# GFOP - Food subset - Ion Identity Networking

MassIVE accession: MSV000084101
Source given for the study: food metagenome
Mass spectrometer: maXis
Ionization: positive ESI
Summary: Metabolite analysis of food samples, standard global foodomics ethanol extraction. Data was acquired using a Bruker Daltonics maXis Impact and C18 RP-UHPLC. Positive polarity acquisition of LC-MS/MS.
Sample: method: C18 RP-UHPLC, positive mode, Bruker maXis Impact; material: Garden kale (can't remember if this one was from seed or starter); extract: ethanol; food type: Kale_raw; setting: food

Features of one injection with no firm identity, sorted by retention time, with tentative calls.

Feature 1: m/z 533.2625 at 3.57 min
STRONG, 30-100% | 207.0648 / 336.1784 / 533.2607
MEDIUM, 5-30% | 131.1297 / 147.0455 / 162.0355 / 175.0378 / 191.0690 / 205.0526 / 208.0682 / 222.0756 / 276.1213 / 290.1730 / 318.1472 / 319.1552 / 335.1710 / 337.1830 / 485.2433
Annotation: Small ions: 131.1297 C5H15N4+.

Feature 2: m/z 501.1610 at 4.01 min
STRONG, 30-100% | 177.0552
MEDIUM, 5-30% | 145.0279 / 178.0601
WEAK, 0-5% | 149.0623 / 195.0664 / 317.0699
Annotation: Likely formula C22H30O14 ([M+H-H2O]+, ion C22H29O13+). (p = 0.88).
Fragment ions: m/z 317.0699 C9H17O12+; m/z 177.0552 C10H9O3+; m/z 145.0279 C9H5O2+
Candidates for C22H30O14 [M+H-H2O]+, with the chance of each: Sibiricose A5, COc1cc(C=CC(=O)OC2C(O)C(CO)OC2(CO)OC2OC(CO)C(O)C(O)C2O)ccc1O, p=8%; Arillatose B, COc1cc(C=CC(=O)OCC2OC(OC3(CO)OC(CO)C(O)C3O)C(O)C(O)C2O)ccc1O, p=6%; other, p=86%

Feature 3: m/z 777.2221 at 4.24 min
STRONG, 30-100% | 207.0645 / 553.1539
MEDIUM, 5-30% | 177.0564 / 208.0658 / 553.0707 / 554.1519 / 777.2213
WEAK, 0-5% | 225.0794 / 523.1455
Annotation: [M+Na]+ of C34H42O19; a weak lead is COc1cc(C=CC(=O)OC2OC(COC3OC(CO)C(O)C(O)C3O)C(OC(=O)C=Cc3cc(OC)c(O)c(OC)c3)C(O)C2O)cc(OC)c1O or something close to it. (p = 0.52).
Fragment ions: m/z 777.2213 precursor; m/z 207.0645 C11H11O4+
Candidates for C34H42O19 [M+Na]+, with the chance of each: 1,2-Disinapoylgentiobiose, COc1cc(C=CC(=O)OC2OC(COC3OC(CO)C(O)C(O)C3O)C(O)C(O)C2OC(=O)C=Cc2cc(OC)c(O)c(OC)c2)cc(OC)c1O, p=21%; Sibiricose A4, COc1cc(C=CC(=O)OC2C(CO)OC(OC3(CO)OC(CO)C(O)C3OC(=O)C=Cc3cc(OC)c(O)c(OC)c3)C(O)C2O)cc(OC)c1O, p=7%; COc1cc(C=CC(=O)OCC2OC(OCC3OC(OC(=O)C=Cc4cc(OC)c(O)c(OC)c4)C(O)C(O)C3O)C(O)C(O)C2O)cc(OC)c1O, p=6%; COc1cc(C=CC(=O)OC2OC(COC3OC(CO)C(O)C(O)C3O)C(OC(=O)C=Cc3cc(OC)c(O)c(OC)c3)C(O)C2O)cc(OC)c1O, p=4%; 3',6-Disinapoylsucrose, COc1cc(C=CC(=O)OCC2OC(OC3(CO)OC(CO)C(O)C3OC(=O)C=Cc3cc(OC)c(O)c(OC)c3)C(O)C(O)C2O)cc(OC)c1O, p=4%; other, p=58%

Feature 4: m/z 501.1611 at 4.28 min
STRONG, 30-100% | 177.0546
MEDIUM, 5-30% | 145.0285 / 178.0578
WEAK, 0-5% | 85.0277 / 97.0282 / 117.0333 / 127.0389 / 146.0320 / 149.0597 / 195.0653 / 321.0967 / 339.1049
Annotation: Likely formula C22H30O14 ([M+H-H2O]+, ion C22H29O13+). (p = 0.88).
Fragment ions: m/z 195.0653 C10H11O4+; m/z 177.0546 C10H9O3+; m/z 145.0285 C9H5O2+
Candidates for C22H30O14 [M+H-H2O]+, with the chance of each: Sibiricose A5, COc1cc(C=CC(=O)OC2C(O)C(CO)OC2(CO)OC2OC(CO)C(O)C(O)C2O)ccc1O, p=8%; Arillatose B, COc1cc(C=CC(=O)OCC2OC(OC3(CO)OC(CO)C(O)C3O)C(O)C(O)C2O)ccc1O, p=6%; other, p=86%

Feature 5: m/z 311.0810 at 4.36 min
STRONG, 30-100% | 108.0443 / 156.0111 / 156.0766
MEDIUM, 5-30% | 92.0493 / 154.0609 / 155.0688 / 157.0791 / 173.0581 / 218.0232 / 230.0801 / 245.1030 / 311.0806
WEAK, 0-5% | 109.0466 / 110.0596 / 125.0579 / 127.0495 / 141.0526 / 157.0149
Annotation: Likely Sulfadimethoxine, COc1cc(NS(=O)(=O)c2ccc(N)cc2)nc(OC)n1 (C12H14N4O4S, [M+H]+). (p = 0.79).
Fragment ions: m/z 311.0806 precursor; m/z 245.1030 C12H13N4O2+ (loss of H2O2S); m/z 218.0232 C6H8N3O4S+ (*S(=O)(=O)Nc1cc(OC)nc(OC)n1); m/z 156.0766 C6H10N3O2+ (*Nc1cc(OC)nc(OC)n1); m/z 156.0111 C6H6NO2S+ (*S(=O)(=O)c1ccc(N)cc1); m/z 154.0609 C6H8N3O2+ (*Nc1cc(OC)nc(OC)n1); m/z 108.0443 C6H6NO+; m/z 92.0493 C6H6N+ (*c1ccc(N)cc1)
Candidates for C12H14N4O4S [M+H]+, with the chance of each: Sulfadimethoxine, COc1cc(NS(=O)(=O)c2ccc(N)cc2)nc(OC)n1, p=79%; sulphamoprine, COc1cc(OC)nc(NS(=O)(=O)c2ccc(N)cc2)n1, p=9%; Sulfadoxine, COc1ncnc(NS(=O)(=O)c2ccc(N)cc2)c1OC, p=5%; other, p=7%

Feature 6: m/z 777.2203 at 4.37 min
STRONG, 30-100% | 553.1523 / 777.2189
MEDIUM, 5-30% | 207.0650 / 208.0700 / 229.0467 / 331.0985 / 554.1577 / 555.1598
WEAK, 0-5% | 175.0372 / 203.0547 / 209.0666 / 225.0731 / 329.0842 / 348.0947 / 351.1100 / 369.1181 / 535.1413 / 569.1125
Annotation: [M+Na]+ of C34H42O19; a weak lead is COc1cc(C=CC(=O)OC2OC(COC3OC(CO)C(O)C(O)C3O)C(OC(=O)C=Cc3cc(OC)c(O)c(OC)c3)C(O)C2O)cc(OC)c1O or something close to it. (p = 0.52).
Fragment ions: m/z 777.2189 precursor; m/z 331.0985 C12H20NaO9+; m/z 229.0467 C11H10NaO4+; m/z 207.0650 C11H11O4+
Candidates for C34H42O19 [M+Na]+, with the chance of each: 1,2-Disinapoylgentiobiose, COc1cc(C=CC(=O)OC2OC(COC3OC(CO)C(O)C(O)C3O)C(O)C(O)C2OC(=O)C=Cc2cc(OC)c(O)c(OC)c2)cc(OC)c1O, p=21%; Sibiricose A4, COc1cc(C=CC(=O)OC2C(CO)OC(OC3(CO)OC(CO)C(O)C3OC(=O)C=Cc3cc(OC)c(O)c(OC)c3)C(O)C2O)cc(OC)c1O, p=7%; COc1cc(C=CC(=O)OCC2OC(OCC3OC(OC(=O)C=Cc4cc(OC)c(O)c(OC)c4)C(O)C(O)C3O)C(O)C(O)C2O)cc(OC)c1O, p=6%; COc1cc(C=CC(=O)OC2OC(COC3OC(CO)C(O)C(O)C3O)C(OC(=O)C=Cc3cc(OC)c(O)c(OC)c3)C(O)C2O)cc(OC)c1O, p=4%; 3',6-Disinapoylsucrose, COc1cc(C=CC(=O)OCC2OC(OC3(CO)OC(CO)C(O)C3OC(=O)C=Cc3cc(OC)c(O)c(OC)c3)C(O)C(O)C2O)cc(OC)c1O, p=4%; other, p=58%

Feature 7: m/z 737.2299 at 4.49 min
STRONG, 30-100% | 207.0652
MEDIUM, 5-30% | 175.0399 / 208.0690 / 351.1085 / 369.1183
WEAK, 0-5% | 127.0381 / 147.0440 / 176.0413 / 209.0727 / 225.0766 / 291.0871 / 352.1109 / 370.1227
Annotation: Likely formula C34H42O19 ([M+H-H2O]+, ion C34H41O18+). (p = 0.95).
Fragment ions: m/z 369.1183 C17H21O9+; m/z 351.1085 C17H19O8+; m/z 207.0652 C11H11O4+
Candidates for C34H42O19 [M+H-H2O]+, with the chance of each: 1,2-Disinapoylgentiobiose, COc1cc(C=CC(=O)OC2OC(COC3OC(CO)C(O)C(O)C3O)C(O)C(O)C2OC(=O)C=Cc2cc(OC)c(O)c(OC)c2)cc(OC)c1O, p=6%; 3',6-Disinapoylsucrose, COc1cc(C=CC(=O)OCC2OC(OC3(CO)OC(CO)C(O)C3OC(=O)C=Cc3cc(OC)c(O)c(OC)c3)C(O)C(O)C2O)cc(OC)c1O, p=6%; COc1cc(C=CC(=O)OCC2OC(CO)(OC3OC(CO)C(O)C(OC(=O)C=Cc4cc(OC)c(O)c(OC)c4)C3O)C(O)C2O)cc(OC)c1O, p=3%; other, p=85%

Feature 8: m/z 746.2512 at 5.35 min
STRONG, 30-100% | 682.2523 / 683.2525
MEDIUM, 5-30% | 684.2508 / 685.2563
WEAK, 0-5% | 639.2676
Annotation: Tentative formulas, best first: C32H44NO19+ 0.71. If right, neutral C32H40O19, [M+NH4]+.

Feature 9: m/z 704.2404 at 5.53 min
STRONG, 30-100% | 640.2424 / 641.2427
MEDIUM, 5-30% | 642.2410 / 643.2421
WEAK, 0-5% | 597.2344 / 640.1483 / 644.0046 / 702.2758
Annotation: Tentative formulas, best first: C38H39N3NaO7S+ 0.18.

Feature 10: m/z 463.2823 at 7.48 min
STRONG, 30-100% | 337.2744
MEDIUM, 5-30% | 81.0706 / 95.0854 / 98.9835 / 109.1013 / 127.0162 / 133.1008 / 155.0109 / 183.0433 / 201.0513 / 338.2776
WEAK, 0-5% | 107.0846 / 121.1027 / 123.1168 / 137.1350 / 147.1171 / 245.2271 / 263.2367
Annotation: [M+H]+ of C23H43O7P; a weak lead is CCCCCC=CCC=CCCCCCCCC(=O)OCC(O)COP(=O)(O)OCC or something close to it. (p = 0.53).
Fragment ions: m/z 337.2744 C21H37O3+; m/z 263.2367 C18H31O+; m/z 201.0513 C5H14O6P+; m/z 183.0433 C12H7O2+; m/z 155.0109 C3H8O5P+; m/z 133.1008 C10H13+; m/z 127.0162 C2H8O4P+; m/z 123.1168 C9H15+; m/z 109.1013 C8H13+; m/z 98.9835 H4O4P+; m/z 95.0854 C7H11+; m/z 81.0706 C6H9+
Candidates for C23H43O7P [M+H]+, with the chance of each: CCCCCC=CCC=CCCCCCCCC(=O)OCC(O)COP(=O)(O)OCC, p=41%; CCCCCC=CCC=CCCCCCCCC(=O)OC(CO)COP(=O)(O)OCC (in silico), p=5%; other, p=54%

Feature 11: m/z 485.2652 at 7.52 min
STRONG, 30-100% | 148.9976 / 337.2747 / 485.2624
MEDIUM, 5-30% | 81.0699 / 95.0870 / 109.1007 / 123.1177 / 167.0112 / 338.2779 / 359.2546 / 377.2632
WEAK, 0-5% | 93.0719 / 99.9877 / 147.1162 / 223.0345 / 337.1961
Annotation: [M+Na]+ of C23H43O7P; a weak lead is CCCCCC=CCC=CCCCCCCCC(=O)OCC(O)COP(=O)(O)OCC or something close to it. (p = 0.52).
Fragment ions: m/z 485.2624 precursor; m/z 359.2546 C21H36NaO3+; m/z 337.2747 C21H37O3+; m/z 223.0345 C5H13NaO6P+; m/z 148.9976 C2H7NaO4P+; m/z 109.1007 C8H13+; m/z 81.0699 C6H9+
Candidates for C23H43O7P [M+Na]+, with the chance of each: CCCCCC=CCC=CCCCCCCCC(=O)OCC(O)COP(=O)(O)OCC, p=35%; CCCCCC=CCC=CCCCCCCCC(=O)OCC(O)COP(=O)(OC)OC (in silico), p=7%; other, p=58%

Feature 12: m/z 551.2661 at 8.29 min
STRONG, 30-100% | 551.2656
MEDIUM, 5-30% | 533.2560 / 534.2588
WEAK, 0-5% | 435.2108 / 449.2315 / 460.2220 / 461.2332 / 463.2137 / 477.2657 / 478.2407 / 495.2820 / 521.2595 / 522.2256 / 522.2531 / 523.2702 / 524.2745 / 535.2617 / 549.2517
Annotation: Mass differences fit H2O to 533.2560, CO to 523.2702, C2H2O3 to 477.2657.

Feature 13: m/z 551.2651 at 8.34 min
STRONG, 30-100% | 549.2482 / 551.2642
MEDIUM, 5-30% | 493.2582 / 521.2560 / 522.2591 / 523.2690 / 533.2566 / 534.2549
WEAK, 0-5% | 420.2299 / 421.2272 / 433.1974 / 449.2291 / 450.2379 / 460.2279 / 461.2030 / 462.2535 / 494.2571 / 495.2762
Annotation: Tentative formulas, best first: C33H35N4O4+ 0.23.

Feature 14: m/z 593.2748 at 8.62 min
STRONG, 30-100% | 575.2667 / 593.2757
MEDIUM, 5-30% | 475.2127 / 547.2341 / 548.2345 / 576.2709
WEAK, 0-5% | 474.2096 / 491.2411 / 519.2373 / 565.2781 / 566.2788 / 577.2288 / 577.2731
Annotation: Mass differences fit CO to 565.2781, C2H6O to 547.2341.

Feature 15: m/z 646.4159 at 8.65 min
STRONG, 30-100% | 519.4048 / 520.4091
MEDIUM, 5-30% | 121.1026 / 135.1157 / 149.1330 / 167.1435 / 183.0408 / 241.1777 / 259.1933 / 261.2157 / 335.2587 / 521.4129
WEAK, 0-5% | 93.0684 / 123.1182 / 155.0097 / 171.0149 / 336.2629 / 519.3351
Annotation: Small ions: 167.1435 C11H19O+, 149.1330 C11H17+.

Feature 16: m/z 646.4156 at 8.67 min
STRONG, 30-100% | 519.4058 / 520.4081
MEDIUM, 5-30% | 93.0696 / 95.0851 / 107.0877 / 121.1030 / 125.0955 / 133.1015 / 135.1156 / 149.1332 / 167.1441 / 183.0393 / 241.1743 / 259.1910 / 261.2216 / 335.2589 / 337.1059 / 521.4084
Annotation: Small ions: 133.1015 C10H13+, 95.0851 C7H11+, 93.0696 C7H9+.

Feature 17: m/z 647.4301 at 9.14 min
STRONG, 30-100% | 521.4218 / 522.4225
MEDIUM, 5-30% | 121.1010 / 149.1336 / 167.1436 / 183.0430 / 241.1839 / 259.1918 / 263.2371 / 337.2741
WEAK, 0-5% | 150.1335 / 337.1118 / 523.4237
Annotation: Likely formula C34H63O9P ([M+H]+, ion C34H64O9P+). (p = 0.75).
Fragment ions: m/z 521.4218 C32H57O5+; m/z 337.2741 C21H37O3+; m/z 263.2371 C18H31O+; m/z 183.0430 C12H7O2+; m/z 167.1436 C11H19O+; m/z 121.1010 C9H13+
Candidates for C34H63O9P [M+H]+, with the chance of each: CCCCCC=CCC=CCCCCCCCC(=O)OC(COC(=O)CCCCCCCCCCO)COP(=O)(O)OCC (in silico), p=11%; CCCCCC=CCC=CCCCCCCCC(=O)OCC(COP(=O)(O)OCC)OC(=O)CCCCCCCCCCO (in silico), p=5%; other, p=84%

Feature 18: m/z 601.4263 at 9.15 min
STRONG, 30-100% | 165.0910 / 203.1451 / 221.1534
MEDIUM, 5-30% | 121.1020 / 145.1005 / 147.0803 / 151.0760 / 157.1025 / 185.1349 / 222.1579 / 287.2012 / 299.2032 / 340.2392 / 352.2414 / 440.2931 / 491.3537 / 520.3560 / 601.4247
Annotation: Tentative composition C40H57O4+. (p = 0.79).
Fragment ions: m/z 601.4247 precursor; m/z 520.3560 C34H48O4+•; m/z 491.3537 C33H47O3+; m/z 440.2931 C28H40O4+•; m/z 340.2392 C23H32O2+•; m/z 287.2012 C19H27O2+; m/z 221.1534 C14H21O2+; m/z 165.0910 C10H13O2+; m/z 151.0760 C9H11O2+; m/z 147.0803 C10H11O+; m/z 145.1005 C11H13+; m/z 121.1020 C9H13+

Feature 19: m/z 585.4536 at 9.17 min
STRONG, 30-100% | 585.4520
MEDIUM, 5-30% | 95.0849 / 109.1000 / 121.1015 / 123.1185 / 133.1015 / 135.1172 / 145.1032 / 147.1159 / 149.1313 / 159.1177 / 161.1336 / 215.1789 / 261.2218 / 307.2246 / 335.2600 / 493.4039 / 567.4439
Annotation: Mass differences fit H2O to 567.4439. Small ions: 135.1172 C10H15+, 133.1015 C10H13+, 121.1015 C9H13+, 95.0849 C7H11+.

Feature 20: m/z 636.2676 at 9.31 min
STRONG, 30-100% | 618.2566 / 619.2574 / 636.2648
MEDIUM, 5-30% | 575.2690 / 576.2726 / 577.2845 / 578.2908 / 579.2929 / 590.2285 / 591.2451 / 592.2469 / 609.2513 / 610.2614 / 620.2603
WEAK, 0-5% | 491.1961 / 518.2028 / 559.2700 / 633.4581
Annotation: Mass differences fit H2O to 618.2566, CH3NO to 591.2451.

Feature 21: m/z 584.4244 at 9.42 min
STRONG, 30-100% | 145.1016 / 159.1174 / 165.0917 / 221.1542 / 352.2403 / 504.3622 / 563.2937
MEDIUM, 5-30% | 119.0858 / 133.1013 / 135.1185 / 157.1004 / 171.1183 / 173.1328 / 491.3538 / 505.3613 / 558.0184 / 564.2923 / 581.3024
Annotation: Small ions: 173.1328 C13H17+, 159.1174 C12H15+, 157.1004 C12H13+, 145.1016 C11H13+, 133.1013 C10H13+, 119.0858 C9H11+.

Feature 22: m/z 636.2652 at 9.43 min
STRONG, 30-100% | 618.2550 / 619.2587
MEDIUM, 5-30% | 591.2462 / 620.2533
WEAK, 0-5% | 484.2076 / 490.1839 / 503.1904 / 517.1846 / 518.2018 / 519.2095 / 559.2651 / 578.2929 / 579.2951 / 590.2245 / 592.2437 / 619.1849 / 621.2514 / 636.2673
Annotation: Mass differences fit H2O to 618.2550.

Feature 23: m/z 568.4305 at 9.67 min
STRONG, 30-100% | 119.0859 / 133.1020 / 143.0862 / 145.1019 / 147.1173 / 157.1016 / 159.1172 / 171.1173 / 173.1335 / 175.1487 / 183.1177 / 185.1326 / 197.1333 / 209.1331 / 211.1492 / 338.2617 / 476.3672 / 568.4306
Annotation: Small ions: 171.1173 C13H15+, 159.1172 C12H15+, 157.1016 C12H13+, 147.1173 C11H15+, 119.0859 C9H11+.

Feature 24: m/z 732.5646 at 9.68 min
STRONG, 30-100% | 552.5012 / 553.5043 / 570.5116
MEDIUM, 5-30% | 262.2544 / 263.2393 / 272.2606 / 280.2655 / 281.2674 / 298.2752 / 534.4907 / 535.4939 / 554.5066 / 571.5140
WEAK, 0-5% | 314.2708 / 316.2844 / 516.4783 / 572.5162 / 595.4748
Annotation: Tentative composition C40H78NO10+. A better scan would help confirm this.

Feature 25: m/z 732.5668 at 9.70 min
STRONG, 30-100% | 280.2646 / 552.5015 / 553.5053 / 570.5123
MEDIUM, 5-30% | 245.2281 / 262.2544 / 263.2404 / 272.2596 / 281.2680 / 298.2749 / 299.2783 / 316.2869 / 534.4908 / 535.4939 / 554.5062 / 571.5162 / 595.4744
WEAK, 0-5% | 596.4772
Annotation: Mass differences fit C6H10O5 to 570.5123, C6H12O6 to 552.5015.
